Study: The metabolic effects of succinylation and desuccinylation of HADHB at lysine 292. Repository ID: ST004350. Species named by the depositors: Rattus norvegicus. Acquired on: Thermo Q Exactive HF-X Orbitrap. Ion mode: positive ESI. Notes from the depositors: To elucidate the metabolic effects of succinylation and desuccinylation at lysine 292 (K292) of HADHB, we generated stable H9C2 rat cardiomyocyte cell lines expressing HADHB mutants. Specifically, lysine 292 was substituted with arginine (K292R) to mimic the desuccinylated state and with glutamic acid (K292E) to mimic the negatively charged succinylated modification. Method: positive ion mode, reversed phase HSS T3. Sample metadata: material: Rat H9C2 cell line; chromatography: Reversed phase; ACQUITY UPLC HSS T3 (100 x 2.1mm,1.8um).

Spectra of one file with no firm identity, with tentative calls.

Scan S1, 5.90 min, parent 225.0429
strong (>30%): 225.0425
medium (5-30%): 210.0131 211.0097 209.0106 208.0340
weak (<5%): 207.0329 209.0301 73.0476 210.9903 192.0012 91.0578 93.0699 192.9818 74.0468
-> Mass differences fit H2O to 207.0329. Fragments with one fitting formula: 93.0699 C7H9+.

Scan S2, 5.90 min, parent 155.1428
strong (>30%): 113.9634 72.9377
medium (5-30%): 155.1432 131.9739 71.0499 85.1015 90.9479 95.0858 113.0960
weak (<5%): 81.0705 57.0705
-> Likely formula C10H18O ([M+H]+, ion C10H19O+). Much of the strong signal is not assigned to this ion.

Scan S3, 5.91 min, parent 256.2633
strong (>30%): 256.2642 [precursor]
medium (5-30%): 88.0766 [C4H10NO+]
weak (<5%): 57.0706 [C4H9+] 70.0659 [C4H8N+] 102.0918 [C5H12NO+] 71.0861 [C5H11+] 196.1429 85.1017 [C6H13+] 95.0860 [C7H11+] 64.0636 132.9578 109.1019 [C8H13+] 191.9729 69.0706 [C5H9+]
-> Tentatively 4-Dodecylmorpholine, CCCCCCCCCCCCN1CCOCC1 or a related isomer (C16H33NO, [M+H]+). Likely class: Organonitrogen compounds.
Candidates, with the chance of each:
- 57% 4-Dodecylmorpholine, CCCCCCCCCCCCN1CCOCC1 as [M+H]+
- 13% Lauryldiethanolamine, CCCCCCCCCCCCN(CCO)CCO as [M+H-H2O]+
- 30% something else

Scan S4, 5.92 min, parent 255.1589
strong (>30%): 195.1380 [C12H19O2+ (C2H4O2 lost)] 109.1016 [C8H13+]
medium (5-30%): 57.0704 [C4H9+] 139.0758 [C8H11O2+] 151.1478 [C11H19+] 149.1335 [C11H17+] 167.1426 [C11H19O+ (C3H4O3 lost)] 95.0858 [C7H11+] 137.0953 135.0809 [C9H11O+] 125.0969 [C8H13O+] 111.0806 [C7H11O+] 88.0763 83.0859 [C6H11+]
-> Likely formula C14H22O4 ([M+H]+, ion C14H23O4+).

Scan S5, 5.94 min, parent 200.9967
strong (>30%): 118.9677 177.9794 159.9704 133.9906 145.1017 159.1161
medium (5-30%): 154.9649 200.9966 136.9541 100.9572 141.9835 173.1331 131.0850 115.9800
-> Reads as inorganic or metal-containing ion.

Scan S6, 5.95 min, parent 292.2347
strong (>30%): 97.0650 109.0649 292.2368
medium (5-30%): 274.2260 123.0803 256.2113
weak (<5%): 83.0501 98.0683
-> Fragments with one fitting formula: 97.0650 C6H9O+.

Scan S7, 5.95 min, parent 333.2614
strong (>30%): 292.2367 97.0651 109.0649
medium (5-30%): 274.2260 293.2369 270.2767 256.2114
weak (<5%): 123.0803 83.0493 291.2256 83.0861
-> Fragments with one fitting formula: 109.0649 C7H9O+, 97.0651 C6H9O+.

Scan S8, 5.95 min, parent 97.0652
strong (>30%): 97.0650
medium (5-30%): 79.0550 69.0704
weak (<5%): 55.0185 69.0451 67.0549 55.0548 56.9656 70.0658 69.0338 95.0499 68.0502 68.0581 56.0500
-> Mass differences fit H2O to 79.0550, CO to 69.0704, CH2O to 67.0549, C3H6 to 55.0185. Fragments with one fitting formula: 95.0499 C6H7O+, 79.0550 C6H7+, 69.0704 C5H9+, 69.0451 C3H5N2+, 69.0338 C4H5O+, 67.0549 C5H7+, 56.0500 C3H6N+, 55.0548 C4H7+, 55.0185 C3H3O+.

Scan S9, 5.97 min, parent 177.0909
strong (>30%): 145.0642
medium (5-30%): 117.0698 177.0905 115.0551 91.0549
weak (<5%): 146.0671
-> Best ion formula, uncertain: C11H13O2+. This spectrum alone may not be enough to confirm it.

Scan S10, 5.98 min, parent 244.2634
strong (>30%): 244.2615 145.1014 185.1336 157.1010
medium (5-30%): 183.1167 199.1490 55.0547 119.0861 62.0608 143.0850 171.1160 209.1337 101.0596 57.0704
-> Fragments with one fitting formula: 57.0704 C4H9+.

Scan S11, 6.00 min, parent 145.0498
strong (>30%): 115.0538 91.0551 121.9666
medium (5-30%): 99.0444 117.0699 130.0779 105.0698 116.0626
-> Best ion formula, uncertain: C6H9O4+. A better scan would help confirm this.

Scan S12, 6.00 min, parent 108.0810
strong (>30%): 108.0812 [precursor]
medium (5-30%): 67.0549 [C5H7+ (C2H3N lost)] 86.0071 77.0019 81.0705 [C6H9+ (HCN lost)] 80.0498 [C5H6N+ (C2H4 lost)] 79.0550 [C6H7+ (CH3N lost)]
weak (<5%): 91.0550 [C7H7+ (NH3 lost)] 93.0575 [C6H7N+•] 105.0703 65.0391 [C5H5+ (C2H5N lost)] 55.0548 [C4H7+ (C3H3N lost)] 53.0394 [C4H5+ (C3H5N lost)] 94.0414
-> Best ion formula, uncertain: C7H10N+. This spectrum alone may not be enough to confirm it.

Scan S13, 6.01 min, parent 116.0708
strong (>30%): 70.0657 [C4H8N+ pyrrolinium (proline/pyrrolidine immonium)] 116.0713 [precursor]
medium (5-30%): 74.0968 100.0764 74.9379 72.0452 [C3H6NO+ (C2H4O lost)]
weak (<5%): 92.9487
-> Likely Proline, O=C(O)C1CCCN1 (C5H9NO2, [M+H]+). Likely class: Carboxylic acids and derivatives.
Candidates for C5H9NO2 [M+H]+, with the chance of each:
- 78% Proline, O=C(O)C1CCCN1
- 3% 2-(prop-1-enylamino)acetic acid, CC=CNCC(=O)O
- 19% something else

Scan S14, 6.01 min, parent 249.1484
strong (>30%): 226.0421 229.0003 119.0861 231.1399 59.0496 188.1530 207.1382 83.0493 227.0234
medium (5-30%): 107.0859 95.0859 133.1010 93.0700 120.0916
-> The ion is C15H21O3+.

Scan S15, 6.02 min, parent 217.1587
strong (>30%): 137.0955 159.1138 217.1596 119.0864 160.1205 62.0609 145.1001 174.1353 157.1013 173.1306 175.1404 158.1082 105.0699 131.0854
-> The ion is C15H21O+.

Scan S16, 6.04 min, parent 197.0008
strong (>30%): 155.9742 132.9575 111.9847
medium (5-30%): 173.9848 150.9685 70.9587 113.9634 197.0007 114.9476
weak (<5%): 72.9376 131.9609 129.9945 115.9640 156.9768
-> Reads as inorganic or metal-containing ion.

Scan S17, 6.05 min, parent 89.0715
strong (>30%): 72.0452 [C3H6NO+ (NH3 lost)]
medium (5-30%): 89.0714 [precursor] 72.0813
-> Likely formula C3H8N2O ([M+H]+, ion C3H9N2O+).
Candidates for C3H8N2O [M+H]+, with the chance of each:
- 7% 1,1-Dimethylurea, CN(C)C(N)=O
- 4% alaninamide, CC(N)C(N)=O
- 3% beta-alaninamide, NCCC(N)=O
- 86% something else

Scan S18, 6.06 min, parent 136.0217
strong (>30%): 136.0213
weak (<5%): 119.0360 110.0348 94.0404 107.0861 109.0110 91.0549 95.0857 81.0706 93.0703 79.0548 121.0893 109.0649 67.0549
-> Best ion formula, uncertain: C7H6NS+. This spectrum alone may not be enough to confirm it.

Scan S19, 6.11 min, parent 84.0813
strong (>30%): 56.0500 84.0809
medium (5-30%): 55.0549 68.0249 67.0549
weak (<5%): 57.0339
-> Mass differences fit C2H4 to 56.0500. Fragments with one fitting formula: 67.0549 C5H7+, 56.0500 C3H6N+, 55.0549 C4H7+.

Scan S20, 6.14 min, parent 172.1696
strong (>30%): 172.1687 [precursor]
medium (5-30%): 88.0764 [C4H10NO+ (C6H12 lost)] 102.0916 [C5H12NO+ (C5H10 lost)] 57.0704 [C4H9+] 74.0605 [C3H8NO+ (C7H14 lost)]
weak (<5%): 116.1075 [C6H14NO+ (C4H8 lost)] 131.9299 71.0860 [C5H11+] 145.1015 149.9399 72.0451 [C3H6NO+] 89.0715 69.0704 [C5H9+] 90.9042
-> Likely Decanamide, CCCCCCCCCC(N)=O (C10H21NO, [M+H]+). Likely class: Fatty Acyls.
Candidates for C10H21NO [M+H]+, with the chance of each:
- 72% Decanamide, CCCCCCCCCC(N)=O
- 28% something else

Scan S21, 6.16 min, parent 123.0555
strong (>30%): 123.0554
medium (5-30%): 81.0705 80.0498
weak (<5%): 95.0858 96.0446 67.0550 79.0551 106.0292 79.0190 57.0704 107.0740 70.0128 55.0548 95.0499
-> Nicotinamide, NC(=O)c1cccnc1; C6H6N2O, [M+H]+. No standard was run.

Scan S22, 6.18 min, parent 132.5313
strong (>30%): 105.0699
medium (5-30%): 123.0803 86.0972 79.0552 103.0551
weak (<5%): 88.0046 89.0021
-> No confident match or formula.

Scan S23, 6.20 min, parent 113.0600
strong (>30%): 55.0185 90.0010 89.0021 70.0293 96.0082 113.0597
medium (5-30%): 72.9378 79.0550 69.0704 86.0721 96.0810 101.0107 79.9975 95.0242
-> Best ion formula, uncertain: C6H9O2+.

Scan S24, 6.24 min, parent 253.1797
strong (>30%): 98.9851 121.1007 [C9H13+] 81.0704 [C6H9+]
medium (5-30%): 109.1016 [C8H13+] 119.0861 [C9H11+] 85.0653 [C5H9O+] 95.0858 [C7H11+] 127.0756 [C7H11O2+] 175.1483 [C13H19+ (C2H6O3 lost)] 107.0858 [C8H11+] 159.1177 [C12H15+ (C3H10O3 lost)] 109.0649 [C7H9O+] 93.0700 [C7H9+] 133.1008 [C10H13+]
-> The ion is C15H25O3+.

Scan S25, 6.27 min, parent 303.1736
strong (>30%): 200.1456 88.0765 [C4H10NO+] 200.1638 106.0866 [C4H12NO2+] 142.1582 57.0706 [C4H9+] 284.2938 70.0658 [C4H8N+] 116.0164 [C4H6NOS+] 69.0705 [C5H9+]
medium (5-30%): 116.0527 [C5H10NS+] 81.0706 [C6H9+] 87.0265 [C4H7S+] 102.0918 [C5H12NO+]
-> The ion is C14H27N2O3S+. Likely class: Carboxylic acids and derivatives.

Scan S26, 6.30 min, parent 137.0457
strong (>30%): 137.0454 [precursor]
weak (<5%): 119.0360 [C5H3N4+ (H2O lost)] 110.0350 [C4H4N3O+ (HCN lost)] 94.0405 [C4H4N3+ (HNCO lost)] 95.0859 81.0705
-> [M+H]+ of C5H4N4O; best candidate, uncertain: Hypoxanthine, Oc1ncnc2nc[nH]c12. Likely class: Imidazopyrimidines.
Candidates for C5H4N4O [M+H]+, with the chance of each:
- 68% Hypoxanthine, Oc1ncnc2nc[nH]c12
- 7% Allopurinol, Oc1ncnc2n[nH]cc12
- 25% something else

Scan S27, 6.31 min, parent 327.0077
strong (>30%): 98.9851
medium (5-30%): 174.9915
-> Best ion formula, uncertain: C9H19Cl3O4P+.

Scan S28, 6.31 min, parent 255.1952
strong (>30%): 98.9842 109.1017 [C8H13+] 95.0859 [C7H11+]
medium (5-30%): 69.0704 [C5H9+] 121.1009 [C9H13+] 107.0859 [C8H11+] 57.0705 [C4H9+] 81.0706 [C6H9+] 83.0860 [C6H11+] 237.1868 191.1787 195.1377 [C12H19O2+ (C3H8O lost)] 135.1165 [C10H15+] 150.0371
-> The ion is C15H27O3+.
Candidates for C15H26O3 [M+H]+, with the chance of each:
- 9% 6-Acetoxydihydrotheaspirane, CC(=O)OC1(C)CCCC(C)(C)C12CCC(C)O2
- 5% oxacyclohexadecane-2,12-dione, O=C1CCCCCCCCCC(=O)OCCCC1
- 4% Oxacyclohexadecane-2,13-dione, O=C1CCCCCCCCCCC(=O)OCCC1
- 82% something else

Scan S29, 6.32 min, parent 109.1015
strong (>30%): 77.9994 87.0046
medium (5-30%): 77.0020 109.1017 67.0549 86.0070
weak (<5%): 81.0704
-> The ion is C8H13+. May be an in-source fragment. Much of the strong signal is not assigned to this ion.
